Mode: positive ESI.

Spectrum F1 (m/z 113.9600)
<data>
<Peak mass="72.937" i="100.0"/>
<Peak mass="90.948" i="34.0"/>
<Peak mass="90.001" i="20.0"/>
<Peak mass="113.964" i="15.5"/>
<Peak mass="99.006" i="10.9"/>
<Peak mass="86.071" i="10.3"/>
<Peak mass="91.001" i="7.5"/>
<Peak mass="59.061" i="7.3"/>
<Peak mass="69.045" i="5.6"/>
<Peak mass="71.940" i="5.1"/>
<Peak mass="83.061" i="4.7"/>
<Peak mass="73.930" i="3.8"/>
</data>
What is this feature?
Reads as inorganic or metal-containing ion. A better scan would help confirm this. Estimated probability 0.78. Eluted at 8.9 min.

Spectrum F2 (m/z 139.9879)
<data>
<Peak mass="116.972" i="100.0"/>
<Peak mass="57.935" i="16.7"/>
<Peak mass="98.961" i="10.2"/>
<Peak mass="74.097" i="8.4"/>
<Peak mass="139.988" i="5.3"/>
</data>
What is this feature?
Reads as inorganic or metal-containing ion. A better scan would help confirm this. Estimated probability 0.78. Eluted at 9.0 min.

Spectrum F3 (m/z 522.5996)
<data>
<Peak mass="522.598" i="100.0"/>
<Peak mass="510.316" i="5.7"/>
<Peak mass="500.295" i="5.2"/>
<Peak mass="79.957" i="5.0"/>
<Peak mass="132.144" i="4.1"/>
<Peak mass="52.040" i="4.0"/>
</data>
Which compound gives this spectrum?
Ion formula probably C36H76N+. A better scan would help confirm this. Eluted at 9.0 min.

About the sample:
Organism: Mus musculus
Mass spectrometer: Q Exactive
Preparation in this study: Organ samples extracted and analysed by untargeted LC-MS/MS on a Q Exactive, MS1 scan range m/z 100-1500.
Sex: female
Material: heart
Title: ABX 3D Mouse Plates 22-28
Keywords: 3DMouse
MassIVE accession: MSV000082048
